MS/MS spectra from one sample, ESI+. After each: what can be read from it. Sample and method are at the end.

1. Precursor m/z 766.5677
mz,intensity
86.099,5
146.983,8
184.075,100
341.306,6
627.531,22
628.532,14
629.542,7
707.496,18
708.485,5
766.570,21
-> Tentative composition C44H81NO7P+. It comes off at 606 s.
Annotated peaks: 766.570 precursor; 628.532 C40H70NO4+; 341.306 C21H41O3+; 184.075 C5H15NO4P+

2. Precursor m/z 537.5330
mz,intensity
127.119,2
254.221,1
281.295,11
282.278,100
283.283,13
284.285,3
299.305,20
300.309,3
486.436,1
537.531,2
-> Tentatively N-[2-(hexadecanoylamino)ethyl]hexadecanamide, CCCCCCCCCCCCCCCC(=O)NCCNC(=O)CCCCCCCCCCCCCCC or a related isomer (C34H68N2O2, [M+H]+). Class: Fatty Acyls. It comes off at 606 s.
Annotated peaks: 537.531 precursor; 299.305 C18H39N2O+; 282.278 C18H36NO+; 281.295 C18H37N2+
Possible structures for C34H68N2O2 [M+H]+ (probability): 0.68 N-[2-(hexadecanoylamino)ethyl]hexadecanamide, CCCCCCCCCCCCCCCC(=O)NCCNC(=O)CCCCCCCCCCCCCCC; 0.32 not listed

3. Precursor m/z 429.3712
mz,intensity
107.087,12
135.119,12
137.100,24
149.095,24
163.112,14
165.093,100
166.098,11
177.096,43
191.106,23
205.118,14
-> Tentative composition C29H49O2+. A better scan would help confirm this. Some main peaks are unassigned, so the spectrum may be mixed. It comes off at 650 s.

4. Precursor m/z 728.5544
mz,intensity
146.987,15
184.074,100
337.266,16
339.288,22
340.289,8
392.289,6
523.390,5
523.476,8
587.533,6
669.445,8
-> Tentative composition C41H79NO7P+. It comes off at 636 s.
Annotated peaks: 523.476 C33H63O4+; 523.390 C31H56O4P+; 339.288 C21H39O3+; 184.074 C5H15NO4P+

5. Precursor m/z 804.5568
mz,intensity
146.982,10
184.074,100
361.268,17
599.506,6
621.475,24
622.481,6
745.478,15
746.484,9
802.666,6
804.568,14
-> Likely the lipid PC 38:7 (C46H78NO8P, [M+H]+). A better scan would help confirm this. It comes off at 620 s.
Annotated peaks: 745.478 C43H70O8P+; 599.506 C39H67O4+; 184.074 C5H15NO4P+

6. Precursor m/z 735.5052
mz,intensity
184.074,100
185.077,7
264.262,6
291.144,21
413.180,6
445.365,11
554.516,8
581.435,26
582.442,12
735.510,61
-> Tentatively the lipid SM 36:7;O3 (C41H71N2O7P, [M+H]+). It comes off at 622 s.
Annotated peaks: 735.510 precursor; 554.516 C34H68NO4+; 184.074 C5H15NO4P+

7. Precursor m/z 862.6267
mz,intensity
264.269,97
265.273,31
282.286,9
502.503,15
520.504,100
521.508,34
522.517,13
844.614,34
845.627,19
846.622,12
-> Composition C46H88NO13+; not identified further. A better scan would help confirm this. It comes off at 636 s.

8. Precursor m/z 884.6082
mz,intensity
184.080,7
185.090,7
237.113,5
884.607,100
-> Tentative composition C46H87NNaO13+. This ion alone may not settle the call. It comes off at 637 s.

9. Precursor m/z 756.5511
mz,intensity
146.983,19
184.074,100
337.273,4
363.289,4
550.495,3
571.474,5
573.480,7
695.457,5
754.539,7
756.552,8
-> Ion C42H79NO8P+, likely [M+H]+ of C42H78NO8P; structure open. Class: Glycerophospholipids. It comes off at 644 s.
Annotated peaks: 756.552 precursor; 571.474 C37H63O4+; 184.074 C5H15NO4P+

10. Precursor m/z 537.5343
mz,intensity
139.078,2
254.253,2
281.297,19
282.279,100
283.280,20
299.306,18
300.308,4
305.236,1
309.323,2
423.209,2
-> Tentatively N-[2-(hexadecanoylamino)ethyl]hexadecanamide, CCCCCCCCCCCCCCCC(=O)NCCNC(=O)CCCCCCCCCCCCCCC or a related isomer (C34H68N2O2, [M+H]+). Class: Fatty Acyls. A better scan would help confirm this. It comes off at 605 s.
Annotated peaks: 299.306 C18H39N2O+; 282.279 C18H36NO+; 281.297 C18H37N2+
Possible structures for C34H68N2O2 [M+H]+ (probability): 0.59 N-[2-(hexadecanoylamino)ethyl]hexadecanamide, CCCCCCCCCCCCCCCC(=O)NCCNC(=O)CCCCCCCCCCCCCCC; 0.41 not listed

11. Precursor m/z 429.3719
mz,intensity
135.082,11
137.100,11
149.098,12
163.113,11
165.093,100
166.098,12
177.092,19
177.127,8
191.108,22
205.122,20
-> Composition C29H49O2+; not identified further. A better scan would help confirm this. It comes off at 664 s.

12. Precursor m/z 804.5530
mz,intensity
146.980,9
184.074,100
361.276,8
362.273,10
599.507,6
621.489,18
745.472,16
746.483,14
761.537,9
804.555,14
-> Ion C46H79NO8P+, likely [M+H]+ of C46H78NO8P; structure open. Class: Glycerophospholipids. It comes off at 605 s.
Annotated peaks: 804.555 precursor; 184.074 C5H15NO4P+

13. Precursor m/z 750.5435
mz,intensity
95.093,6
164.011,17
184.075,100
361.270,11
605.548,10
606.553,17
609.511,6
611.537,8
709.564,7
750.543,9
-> Composition C43H77NO7P+; not identified further. Class: Glycerophospholipids. A better scan would help confirm this. It comes off at 620 s.
Annotated peaks: 750.543 precursor; 611.537 C41H71O3+; 605.548 C39H73O4+; 184.075 C5H15NO4P+; 164.011 C4H7NO4P+

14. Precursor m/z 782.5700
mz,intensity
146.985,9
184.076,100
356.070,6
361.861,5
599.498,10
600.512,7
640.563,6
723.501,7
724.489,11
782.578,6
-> Ion C44H81NO8P+, likely [M+H]+ of C44H80NO8P; structure open. Class: Glycerophospholipids. It comes off at 641 s.
Annotated peaks: 782.578 precursor; 724.489 C40H71NO8P+; 723.501 C41H72O8P+; 184.076 C12H10NO+; 146.985 C4H4O4P+

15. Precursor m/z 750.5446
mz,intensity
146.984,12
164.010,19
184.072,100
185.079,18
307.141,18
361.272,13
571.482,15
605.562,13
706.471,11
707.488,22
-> Tentative composition C43H77NO7P+. A better scan would help confirm this. It comes off at 643 s.

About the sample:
Sample origin: Homo sapiens
MS platform: maXis
Study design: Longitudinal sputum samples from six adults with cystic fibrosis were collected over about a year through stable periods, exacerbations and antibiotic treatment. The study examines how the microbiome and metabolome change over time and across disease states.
This injection: extract: ethyl acetate and methanol; method: Bruker maXis Impact II, C18 reversed-phase LC-MS/MS; clinical group: cystic fibrosis; material: sputum
Project: Longitudinal CF Sputum Samples
